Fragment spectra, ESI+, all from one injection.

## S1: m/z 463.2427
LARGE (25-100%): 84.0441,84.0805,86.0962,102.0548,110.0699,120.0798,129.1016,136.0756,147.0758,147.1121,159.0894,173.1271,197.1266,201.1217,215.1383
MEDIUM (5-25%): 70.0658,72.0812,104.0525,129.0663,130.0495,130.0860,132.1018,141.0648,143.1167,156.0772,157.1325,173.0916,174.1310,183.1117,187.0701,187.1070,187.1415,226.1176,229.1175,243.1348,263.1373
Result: By mass alone: 147.1121 C6H15N2O2+, 147.0758 C5H11N2O3+, 136.0756 C8H10NO+, 130.0495 C5H8NO3+, 102.0548 C4H8NO2+, 86.0962 C5H12N+, 84.0805 C5H10N+, 84.0441 C4H6NO+. Ranked ion formulas (unconfirmed): C24H35N2O7+ (score 0.31, explains 92%). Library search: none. Retention time: 3.9 min.

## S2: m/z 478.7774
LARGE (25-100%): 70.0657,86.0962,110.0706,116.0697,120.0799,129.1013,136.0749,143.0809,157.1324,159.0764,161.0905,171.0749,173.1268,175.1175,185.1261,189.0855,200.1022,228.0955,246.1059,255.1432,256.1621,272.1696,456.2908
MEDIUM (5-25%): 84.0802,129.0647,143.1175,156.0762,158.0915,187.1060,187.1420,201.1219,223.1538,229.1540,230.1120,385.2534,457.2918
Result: By mass alone: 161.0905 C6H13N2O3+, 158.0915 C6H12N3O2+, 143.0809 C6H11N2O2+, 129.0647 C5H9N2O2+, 116.0697 C5H10NO2+, 86.0962 C5H12N+, 84.0802 C5H10N+, 70.0657 C4H8N+. No confident formula. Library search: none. Retention time: 3.9 min.

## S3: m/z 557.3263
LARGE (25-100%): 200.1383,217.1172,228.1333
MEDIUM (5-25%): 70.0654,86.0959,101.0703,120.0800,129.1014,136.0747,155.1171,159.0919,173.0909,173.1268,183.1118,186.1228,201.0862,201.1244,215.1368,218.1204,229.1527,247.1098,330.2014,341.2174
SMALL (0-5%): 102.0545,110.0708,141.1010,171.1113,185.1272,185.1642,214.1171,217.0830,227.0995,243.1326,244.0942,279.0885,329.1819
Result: Ion C25H45N6O8+, likely [M+H]+ of C25H44N6O8; structure open. Likely class: Polypeptides. Estimated probability 0.87. Retention time: 4.0 min.

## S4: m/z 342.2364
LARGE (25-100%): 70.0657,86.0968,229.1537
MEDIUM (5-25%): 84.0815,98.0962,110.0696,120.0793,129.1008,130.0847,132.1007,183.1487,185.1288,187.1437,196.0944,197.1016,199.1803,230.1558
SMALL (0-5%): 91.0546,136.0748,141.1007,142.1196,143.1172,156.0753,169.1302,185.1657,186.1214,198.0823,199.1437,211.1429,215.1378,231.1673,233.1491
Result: By mass alone: 98.0962 C6H12N+, 86.0968 C5H12N+, 70.0657 C4H8N+. No confident formula. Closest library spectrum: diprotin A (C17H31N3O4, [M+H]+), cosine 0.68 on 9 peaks; too weak to name it. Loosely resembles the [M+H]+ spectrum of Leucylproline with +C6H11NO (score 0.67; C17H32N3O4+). Retention time: 4.0 min.

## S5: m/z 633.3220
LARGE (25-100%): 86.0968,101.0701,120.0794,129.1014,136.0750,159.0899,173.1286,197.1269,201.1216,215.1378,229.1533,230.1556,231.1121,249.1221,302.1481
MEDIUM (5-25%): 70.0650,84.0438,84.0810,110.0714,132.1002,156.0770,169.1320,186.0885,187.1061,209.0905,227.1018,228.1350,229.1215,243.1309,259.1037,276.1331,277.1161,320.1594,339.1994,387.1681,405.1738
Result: Ion C30H45N6O9+, likely [M+H]+ of C30H44N6O9; structure open. A better scan would help confirm this. Estimated probability 0.90. Retention time: 4.2 min.

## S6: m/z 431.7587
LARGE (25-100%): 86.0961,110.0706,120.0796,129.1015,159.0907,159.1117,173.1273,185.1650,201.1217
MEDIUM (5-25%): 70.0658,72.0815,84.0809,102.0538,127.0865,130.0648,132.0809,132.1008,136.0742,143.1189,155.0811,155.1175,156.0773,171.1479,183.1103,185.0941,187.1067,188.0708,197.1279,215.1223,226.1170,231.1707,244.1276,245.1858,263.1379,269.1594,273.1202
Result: By mass alone: 159.0907 C10H11N2+, 127.0865 C6H11N2O+, 110.0706 C5H8N3+, 102.0538 C4H8NO2+, 86.0961 C5H12N+, 84.0809 C5H10N+, 72.0815 C4H10N+, 70.0658 C4H8N+. No confident formula. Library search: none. Retention time: 4.2 min.

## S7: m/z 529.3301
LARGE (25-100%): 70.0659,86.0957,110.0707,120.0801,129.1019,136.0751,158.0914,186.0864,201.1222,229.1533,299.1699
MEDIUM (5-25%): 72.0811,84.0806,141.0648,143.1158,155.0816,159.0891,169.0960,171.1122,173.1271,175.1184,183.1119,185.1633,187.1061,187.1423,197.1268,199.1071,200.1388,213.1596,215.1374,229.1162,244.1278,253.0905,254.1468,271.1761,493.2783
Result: Ion formula probably C24H45N6O7+. The call may need more than this one scan. Estimated probability 0.62. Retention time: 4.2 min.

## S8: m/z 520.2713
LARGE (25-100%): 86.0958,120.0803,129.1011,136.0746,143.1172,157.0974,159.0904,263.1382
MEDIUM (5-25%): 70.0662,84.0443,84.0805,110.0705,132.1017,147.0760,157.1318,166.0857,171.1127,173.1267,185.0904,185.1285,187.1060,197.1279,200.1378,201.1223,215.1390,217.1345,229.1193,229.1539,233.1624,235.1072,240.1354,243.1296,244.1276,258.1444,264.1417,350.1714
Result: By mass alone: 159.0904 C10H11N2+, 132.1017 C6H14NO2+, 110.0705 C5H8N3+, 86.0958 C5H12N+, 84.0805 C5H10N+, 84.0443 C4H6NO+. No confident formula. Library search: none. Retention time: 4.2 min.

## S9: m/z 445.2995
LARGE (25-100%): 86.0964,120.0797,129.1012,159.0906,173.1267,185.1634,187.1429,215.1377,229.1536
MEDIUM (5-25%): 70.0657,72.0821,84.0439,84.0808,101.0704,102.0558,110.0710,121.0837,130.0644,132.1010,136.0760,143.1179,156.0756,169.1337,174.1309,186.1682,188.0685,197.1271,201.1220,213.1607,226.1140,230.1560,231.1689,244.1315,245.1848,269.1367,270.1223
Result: Ion C21H41N4O6+, likely [M+H]+ of C21H40N4O6; structure open. Estimated probability 0.88. Retention time: 4.3 min.

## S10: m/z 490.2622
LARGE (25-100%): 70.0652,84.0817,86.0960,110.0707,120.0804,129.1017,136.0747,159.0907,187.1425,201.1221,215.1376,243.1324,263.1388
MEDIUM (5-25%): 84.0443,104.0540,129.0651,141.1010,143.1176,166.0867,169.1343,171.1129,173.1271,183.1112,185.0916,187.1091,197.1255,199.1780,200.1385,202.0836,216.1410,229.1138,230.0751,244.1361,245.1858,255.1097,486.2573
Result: By mass alone: 159.0907 C10H11N2+, 143.1176 C7H15N2O+, 129.0651 C5H9N2O2+, 86.0960 C5H12N+, 84.0443 C4H6NO+, 70.0652 C4H8N+. No confident formula. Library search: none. Retention time: 4.4 min.

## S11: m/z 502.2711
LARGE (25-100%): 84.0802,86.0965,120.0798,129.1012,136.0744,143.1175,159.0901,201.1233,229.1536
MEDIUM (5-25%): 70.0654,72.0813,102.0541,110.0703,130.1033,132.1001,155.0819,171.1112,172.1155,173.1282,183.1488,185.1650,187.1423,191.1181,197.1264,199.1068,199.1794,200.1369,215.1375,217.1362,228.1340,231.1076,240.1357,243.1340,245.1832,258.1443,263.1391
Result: By mass alone: 110.0703 C5H8N3+, 102.0541 C4H8NO2+, 86.0965 C5H12N+, 84.0802 C5H10N+, 72.0813 C4H10N+, 70.0654 C4H8N+. No confident formula. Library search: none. Retention time: 4.4 min.

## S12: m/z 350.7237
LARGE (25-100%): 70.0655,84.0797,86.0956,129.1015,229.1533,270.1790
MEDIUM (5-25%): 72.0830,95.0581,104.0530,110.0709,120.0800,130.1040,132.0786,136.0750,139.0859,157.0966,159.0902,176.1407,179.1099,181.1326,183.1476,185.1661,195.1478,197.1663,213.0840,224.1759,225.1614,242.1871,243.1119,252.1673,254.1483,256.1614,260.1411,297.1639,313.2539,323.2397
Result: By mass alone: 86.0956 C5H12N+, 84.0797 C5H10N+, 70.0655 C4H8N+. No confident formula. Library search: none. Retention time: 4.4 min.

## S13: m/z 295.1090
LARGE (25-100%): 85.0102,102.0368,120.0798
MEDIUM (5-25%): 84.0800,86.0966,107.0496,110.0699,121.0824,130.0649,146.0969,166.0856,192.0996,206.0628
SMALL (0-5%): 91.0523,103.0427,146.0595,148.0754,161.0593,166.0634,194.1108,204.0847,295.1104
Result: Ion C14H19N2O3S+, likely [M+H]+ of C14H18N2O3S; structure open. Likely class: Carboxylic acids and derivatives. Estimated probability 0.88. Retention time: 4.4 min.
Structure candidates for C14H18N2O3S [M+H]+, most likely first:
  CC1NC(C(=O)NC(Cc2ccccc2)C(=O)O)CS1 20%
  something else 80%

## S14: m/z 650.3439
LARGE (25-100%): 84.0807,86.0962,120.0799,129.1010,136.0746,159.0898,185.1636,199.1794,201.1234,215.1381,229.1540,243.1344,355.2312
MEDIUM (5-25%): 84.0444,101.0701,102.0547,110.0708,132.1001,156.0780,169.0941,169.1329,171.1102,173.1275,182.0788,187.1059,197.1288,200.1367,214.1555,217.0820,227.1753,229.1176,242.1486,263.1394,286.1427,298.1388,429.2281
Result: By mass alone: 102.0547 C4H8NO2+, 101.0701 C4H9N2O+, 86.0962 C5H12N+, 84.0807 C5H10N+, 84.0444 C4H6NO+. No confident formula. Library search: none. Retention time: 4.4 min.

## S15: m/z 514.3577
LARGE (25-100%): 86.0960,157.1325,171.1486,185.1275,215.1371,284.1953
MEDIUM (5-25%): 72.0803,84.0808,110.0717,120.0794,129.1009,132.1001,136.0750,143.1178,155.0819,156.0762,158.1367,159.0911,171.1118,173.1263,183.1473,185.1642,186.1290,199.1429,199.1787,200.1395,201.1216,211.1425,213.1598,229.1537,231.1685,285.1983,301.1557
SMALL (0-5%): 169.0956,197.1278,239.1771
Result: Main product ions: 185.1275 C9H17N2O2+, 157.1325 C8H17N2O+. Ion C25H48N5O6+, likely [M+H]+ of C25H47N5O6; structure open. Estimated probability 0.83. Retention time: 4.5 min.

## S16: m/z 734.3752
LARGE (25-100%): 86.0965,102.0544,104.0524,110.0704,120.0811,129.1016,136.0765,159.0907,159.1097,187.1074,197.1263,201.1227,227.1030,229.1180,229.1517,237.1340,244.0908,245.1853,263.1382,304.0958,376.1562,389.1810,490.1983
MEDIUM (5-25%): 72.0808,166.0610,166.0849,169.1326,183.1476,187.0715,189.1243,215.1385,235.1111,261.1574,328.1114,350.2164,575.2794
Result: By mass alone: 159.0907 C10H11N2+, 110.0704 C5H8N3+, 102.0544 C4H8NO2+, 86.0965 C5H12N+, 72.0808 C4H10N+. No confident formula. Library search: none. Retention time: 4.6 min.

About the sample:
Species: Rattus norvegicus
Acquired on: impact
Study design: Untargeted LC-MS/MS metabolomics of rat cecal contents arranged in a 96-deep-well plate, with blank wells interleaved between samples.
Material: cecal content
Method: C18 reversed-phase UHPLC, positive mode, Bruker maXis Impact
